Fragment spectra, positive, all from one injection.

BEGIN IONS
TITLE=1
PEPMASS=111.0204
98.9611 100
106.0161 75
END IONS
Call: Ion formula probably C2H8O3P+. This scan alone may not settle the call. It comes off at 566 s.

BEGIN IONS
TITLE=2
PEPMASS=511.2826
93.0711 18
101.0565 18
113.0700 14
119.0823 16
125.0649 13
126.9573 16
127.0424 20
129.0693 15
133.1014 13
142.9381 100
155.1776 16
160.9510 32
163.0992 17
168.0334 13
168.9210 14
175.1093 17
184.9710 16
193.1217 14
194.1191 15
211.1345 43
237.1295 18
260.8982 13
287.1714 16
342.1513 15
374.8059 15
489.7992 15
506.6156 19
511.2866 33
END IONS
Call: Small ions: 133.1014 C10H13+, 129.0693 C10H9+. It comes off at 553 s.

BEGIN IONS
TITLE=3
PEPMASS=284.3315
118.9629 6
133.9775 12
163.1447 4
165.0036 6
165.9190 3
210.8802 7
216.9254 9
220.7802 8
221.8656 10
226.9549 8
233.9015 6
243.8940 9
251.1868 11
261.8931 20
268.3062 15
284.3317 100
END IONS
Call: Ion formula probably C19H42N+. This spectrum alone may not be enough to confirm it. It comes off at 574 s.

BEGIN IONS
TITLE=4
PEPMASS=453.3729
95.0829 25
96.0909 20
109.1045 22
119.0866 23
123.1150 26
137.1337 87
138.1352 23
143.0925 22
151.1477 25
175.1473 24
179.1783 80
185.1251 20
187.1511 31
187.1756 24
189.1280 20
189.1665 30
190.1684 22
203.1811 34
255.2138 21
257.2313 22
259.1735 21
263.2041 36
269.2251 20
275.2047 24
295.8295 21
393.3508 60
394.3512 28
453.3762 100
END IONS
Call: Ion formula probably C31H49O2+. Much of the strong signal is not assigned to this ion. It comes off at 561 s.

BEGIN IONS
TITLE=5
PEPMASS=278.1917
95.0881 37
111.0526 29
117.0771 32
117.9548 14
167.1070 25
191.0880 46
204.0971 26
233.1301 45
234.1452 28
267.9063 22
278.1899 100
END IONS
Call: Ion formula probably C20H24N+. This scan alone may not settle the call. Much of the strong signal is not assigned to this ion. It comes off at 557 s.

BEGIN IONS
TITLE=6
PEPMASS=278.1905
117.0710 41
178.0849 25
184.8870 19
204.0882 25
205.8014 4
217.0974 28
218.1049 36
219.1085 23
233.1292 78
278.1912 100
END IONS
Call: Ion formula C20H24N+; adduct and structure open. It comes off at 572 s.

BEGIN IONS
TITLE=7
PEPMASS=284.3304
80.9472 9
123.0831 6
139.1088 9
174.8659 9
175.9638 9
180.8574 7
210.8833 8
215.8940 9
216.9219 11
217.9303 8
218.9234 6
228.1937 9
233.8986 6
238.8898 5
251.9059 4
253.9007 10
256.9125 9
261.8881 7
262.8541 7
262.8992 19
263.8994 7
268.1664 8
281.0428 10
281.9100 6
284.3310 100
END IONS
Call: Ion formula probably C19H42N+. This spectrum alone may not be enough to confirm it. It comes off at 578 s.

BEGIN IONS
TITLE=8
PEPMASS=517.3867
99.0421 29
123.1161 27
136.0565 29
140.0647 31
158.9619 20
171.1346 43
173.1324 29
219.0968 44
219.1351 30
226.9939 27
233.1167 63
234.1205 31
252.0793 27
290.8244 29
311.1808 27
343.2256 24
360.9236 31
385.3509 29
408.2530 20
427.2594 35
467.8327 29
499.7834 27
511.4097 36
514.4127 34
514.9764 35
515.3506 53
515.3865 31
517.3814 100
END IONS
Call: Ion formula C30H54NaO5+; adduct and structure open. This scan alone may not settle the call. Much of the strong signal is not assigned to this ion. It comes off at 554 s.

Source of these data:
Organism listed for the study: Homo sapiens
Acquired on: maXis
Preparation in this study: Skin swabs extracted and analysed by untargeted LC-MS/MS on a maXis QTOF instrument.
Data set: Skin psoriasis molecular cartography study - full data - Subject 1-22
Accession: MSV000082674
